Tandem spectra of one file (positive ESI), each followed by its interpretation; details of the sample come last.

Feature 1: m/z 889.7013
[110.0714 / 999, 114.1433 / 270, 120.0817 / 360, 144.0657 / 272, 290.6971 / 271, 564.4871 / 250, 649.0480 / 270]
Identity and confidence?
Fragments with one fitting formula: 144.0657 C6H10NO3+, 110.0714 C5H8N3+. Often a marker: 110.0714 (histidine immonium); isomers are possible. Formula: undetermined. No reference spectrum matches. RT 13.1 min. Collision energy 50.

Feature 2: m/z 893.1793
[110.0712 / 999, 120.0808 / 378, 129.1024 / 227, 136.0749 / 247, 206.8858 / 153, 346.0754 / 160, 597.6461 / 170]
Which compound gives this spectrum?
Fragments with one fitting formula: 129.1024 C6H13N2O+, 120.0808 C8H10N+, 110.0712 C5H8N3+. Often a marker: 120.0808 (phenylalanine immonium), 110.0712 (histidine immonium); isomers are possible. Formula: undetermined. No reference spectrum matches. The spectrum may be mixed. RT 13.1 min. Collision energy 50.

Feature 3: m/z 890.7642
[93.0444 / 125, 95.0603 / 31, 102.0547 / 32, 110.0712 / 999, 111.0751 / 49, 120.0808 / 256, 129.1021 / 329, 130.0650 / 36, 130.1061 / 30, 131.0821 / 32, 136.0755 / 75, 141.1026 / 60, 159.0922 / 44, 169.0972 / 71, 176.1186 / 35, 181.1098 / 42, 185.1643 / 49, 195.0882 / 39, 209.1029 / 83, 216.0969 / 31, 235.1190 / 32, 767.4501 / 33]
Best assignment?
Fragments with one fitting formula: 169.0972 C8H13N2O2+, 141.1026 C7H13N2O+, 136.0755 C8H10NO+, 129.1021 C6H13N2O+, 120.0808 C8H10N+, 110.0712 C5H8N3+, 93.0444 C5H5N2+. Often a marker: 120.0808 (phenylalanine immonium), 110.0712 (histidine immonium); isomers are possible. Formula: undetermined. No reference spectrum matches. The spectrum may be mixed. RT 13.2 min. Collision energy 50.

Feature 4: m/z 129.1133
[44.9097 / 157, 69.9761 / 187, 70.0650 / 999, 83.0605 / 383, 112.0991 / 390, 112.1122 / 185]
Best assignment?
Ion C5H13N4+, likely [M+H]+ of C5H12N4; structure open. This scan alone may not settle the call. RT 13.1 min. Collision energy 50.
Assigned peaks: 83.0605 C4H7N2+; 70.0650 C4H8N+

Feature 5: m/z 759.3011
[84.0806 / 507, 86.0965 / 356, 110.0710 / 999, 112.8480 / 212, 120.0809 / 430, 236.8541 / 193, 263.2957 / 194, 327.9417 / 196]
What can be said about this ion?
Fragments with one fitting formula: 120.0809 C8H10N+, 110.0710 C5H8N3+, 86.0965 C5H12N+, 84.0806 C5H10N+. Often a marker: 120.0809 (phenylalanine immonium), 110.0710 (histidine immonium), 86.0965 (leucine or isoleucine immonium); isomers are possible. Formula: undetermined. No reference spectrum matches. The spectrum may be mixed. RT 13.3 min. Collision energy 50.

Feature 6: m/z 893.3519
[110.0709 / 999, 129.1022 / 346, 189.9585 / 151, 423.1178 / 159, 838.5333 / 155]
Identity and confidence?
Fragments with one fitting formula: 129.1022 C6H13N2O+, 110.0709 C5H8N3+. Often a marker: 110.0709 (histidine immonium); isomers are possible. Formula: undetermined. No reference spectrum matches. The spectrum may be mixed. RT 13.1 min. Collision energy 50.

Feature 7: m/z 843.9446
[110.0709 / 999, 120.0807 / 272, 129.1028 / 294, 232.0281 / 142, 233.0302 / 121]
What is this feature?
Fragments with one fitting formula: 120.0807 C8H10N+, 110.0709 C5H8N3+. Often a marker: 120.0807 (phenylalanine immonium), 110.0709 (histidine immonium); isomers are possible. Formula: undetermined. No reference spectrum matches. The spectrum may be mixed. RT 13.3 min. Collision energy 50.

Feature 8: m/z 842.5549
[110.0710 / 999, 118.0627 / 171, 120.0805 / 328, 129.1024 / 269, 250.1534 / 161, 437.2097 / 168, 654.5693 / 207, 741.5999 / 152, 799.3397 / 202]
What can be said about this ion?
Fragments with one fitting formula: 129.1024 C6H13N2O+, 120.0805 C8H10N+, 110.0710 C5H8N3+. Often a marker: 120.0805 (phenylalanine immonium), 110.0710 (histidine immonium); isomers are possible. Formula: undetermined. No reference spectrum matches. The spectrum may be mixed. RT 13.0 min. Collision energy 50.

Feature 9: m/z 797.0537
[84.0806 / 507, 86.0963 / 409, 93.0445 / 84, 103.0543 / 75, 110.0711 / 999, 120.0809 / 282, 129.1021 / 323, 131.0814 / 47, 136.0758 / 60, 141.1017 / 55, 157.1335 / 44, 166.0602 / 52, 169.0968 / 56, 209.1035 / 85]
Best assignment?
Fragments with one fitting formula: 169.0968 C8H13N2O2+, 141.1017 C7H13N2O+, 136.0758 C8H10NO+, 129.1021 C6H13N2O+, 120.0809 C8H10N+, 110.0711 C5H8N3+, 103.0543 C8H7+, 93.0445 C5H5N2+, 86.0963 C5H12N+, 84.0806 C5H10N+. Often a marker: 120.0809 (phenylalanine immonium), 110.0711 (histidine immonium), 86.0963 (leucine or isoleucine immonium); isomers are possible. Formula: undetermined. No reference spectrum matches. The spectrum may be mixed. RT 13.1 min. Collision energy 50.

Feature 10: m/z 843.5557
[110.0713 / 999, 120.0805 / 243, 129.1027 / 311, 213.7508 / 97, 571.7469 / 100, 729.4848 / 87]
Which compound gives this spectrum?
Fragments with one fitting formula: 120.0805 C8H10N+, 110.0713 C5H8N3+. Often a marker: 120.0805 (phenylalanine immonium), 110.0713 (histidine immonium); isomers are possible. Formula: undetermined. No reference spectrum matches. RT 13.0 min. Collision energy 50.

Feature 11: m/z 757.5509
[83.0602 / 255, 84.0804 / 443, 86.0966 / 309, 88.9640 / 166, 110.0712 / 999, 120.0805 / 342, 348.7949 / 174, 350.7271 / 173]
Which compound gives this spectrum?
Fragments with one fitting formula: 120.0805 C8H10N+, 110.0712 C5H8N3+, 86.0966 C5H12N+, 84.0804 C5H10N+, 83.0602 C4H7N2+. Often a marker: 120.0805 (phenylalanine immonium), 110.0712 (histidine immonium), 86.0966 (leucine or isoleucine immonium); isomers are possible. Formula: undetermined. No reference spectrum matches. The spectrum may be mixed. RT 13.0 min. Collision energy 50.

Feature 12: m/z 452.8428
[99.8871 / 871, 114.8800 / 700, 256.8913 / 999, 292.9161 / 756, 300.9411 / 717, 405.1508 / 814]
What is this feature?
Reads as inorganic or metal-containing ion. RT 13.3 min. Collision energy 50.

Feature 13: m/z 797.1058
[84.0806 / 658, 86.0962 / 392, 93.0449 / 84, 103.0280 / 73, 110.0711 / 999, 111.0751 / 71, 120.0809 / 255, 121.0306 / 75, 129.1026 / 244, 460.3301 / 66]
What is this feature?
Fragments with one fitting formula: 129.1026 C6H13N2O+, 120.0809 C8H10N+, 110.0711 C5H8N3+, 93.0449 C5H5N2+, 86.0962 C5H12N+, 84.0806 C5H10N+. Often a marker: 120.0809 (phenylalanine immonium), 110.0711 (histidine immonium), 86.0962 (leucine or isoleucine immonium); isomers are possible. Formula: undetermined. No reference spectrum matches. The spectrum may be mixed. RT 13.1 min. Collision energy 50.

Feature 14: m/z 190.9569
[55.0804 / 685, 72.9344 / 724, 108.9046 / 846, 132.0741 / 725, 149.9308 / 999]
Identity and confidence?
Reads as inorganic or metal-containing ion. RT 13.3 min. Collision energy 50.

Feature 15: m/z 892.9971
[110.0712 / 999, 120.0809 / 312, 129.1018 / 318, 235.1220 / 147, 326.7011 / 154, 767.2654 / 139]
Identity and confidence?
Fragments with one fitting formula: 129.1018 C6H13N2O+, 120.0809 C8H10N+, 110.0712 C5H8N3+. Often a marker: 120.0809 (phenylalanine immonium), 110.0712 (histidine immonium); isomers are possible. Formula: undetermined. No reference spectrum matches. The spectrum may be mixed. RT 13.0 min. Collision energy 50.

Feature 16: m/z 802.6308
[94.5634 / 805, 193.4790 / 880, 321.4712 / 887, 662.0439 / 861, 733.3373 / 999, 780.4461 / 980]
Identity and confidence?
Tentative composition C45H89NO8P+. Some main peaks are unassigned, so the spectrum may be mixed. RT 13.1 min. Collision energy 50.

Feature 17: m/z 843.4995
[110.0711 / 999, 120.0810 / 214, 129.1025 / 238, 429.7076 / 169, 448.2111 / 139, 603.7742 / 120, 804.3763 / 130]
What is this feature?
Fragments with one fitting formula: 129.1025 C6H13N2O+, 120.0810 C8H10N+, 110.0711 C5H8N3+. Often a marker: 120.0810 (phenylalanine immonium), 110.0711 (histidine immonium); isomers are possible. Formula: undetermined. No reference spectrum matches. The spectrum may be mixed. RT 13.4 min. Collision energy 50.

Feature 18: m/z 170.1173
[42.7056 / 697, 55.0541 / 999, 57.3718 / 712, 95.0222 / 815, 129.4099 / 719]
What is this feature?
Composition C9H16NO2+; not identified further. This scan alone may not settle the call. Some main peaks are unassigned, so the spectrum may be mixed. RT 13.3 min. Collision energy 50.

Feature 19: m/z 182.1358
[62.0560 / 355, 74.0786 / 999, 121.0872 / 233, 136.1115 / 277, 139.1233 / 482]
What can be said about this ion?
Formula: undetermined. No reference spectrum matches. RT 13.1 min. Collision energy 50.

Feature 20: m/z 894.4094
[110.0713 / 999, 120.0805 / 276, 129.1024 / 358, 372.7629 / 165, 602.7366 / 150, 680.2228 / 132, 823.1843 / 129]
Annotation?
Fragments with one fitting formula: 129.1024 C6H13N2O+, 120.0805 C8H10N+, 110.0713 C5H8N3+. Often a marker: 120.0805 (phenylalanine immonium), 110.0713 (histidine immonium); isomers are possible. Formula: undetermined. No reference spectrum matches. RT 13.0 min. Collision energy 50.

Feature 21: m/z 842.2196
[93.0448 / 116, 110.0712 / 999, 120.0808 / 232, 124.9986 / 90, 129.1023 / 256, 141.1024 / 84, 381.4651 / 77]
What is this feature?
Fragments with one fitting formula: 141.1024 C7H13N2O+, 129.1023 C6H13N2O+, 120.0808 C8H10N+, 110.0712 C5H8N3+, 93.0448 C5H5N2+. Often a marker: 120.0808 (phenylalanine immonium), 110.0712 (histidine immonium); isomers are possible. Formula: undetermined. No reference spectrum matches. The spectrum may be mixed. RT 13.0 min. Collision energy 50.

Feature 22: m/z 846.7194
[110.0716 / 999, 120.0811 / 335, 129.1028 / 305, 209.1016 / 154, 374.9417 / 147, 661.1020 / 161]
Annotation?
Fragments with one fitting formula: 120.0811 C8H10N+, 110.0716 C5H8N3+. Often a marker: 120.0811 (phenylalanine immonium), 110.0716 (histidine immonium); isomers are possible. Formula: undetermined. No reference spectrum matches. The spectrum may be mixed. RT 13.2 min. Collision energy 50.

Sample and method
Organism or sample type: Homo sapiens (uninfected)
Instrument: Thermo Orbitrap Exploris 240
Sample: material: red blood cells; time: 8 h; health: uninfected; dose: 41 µM; chromatography: HILIC; Atlantis Premier BEH Z-HILIC (100 x 2.1mm, 1.7um)
Data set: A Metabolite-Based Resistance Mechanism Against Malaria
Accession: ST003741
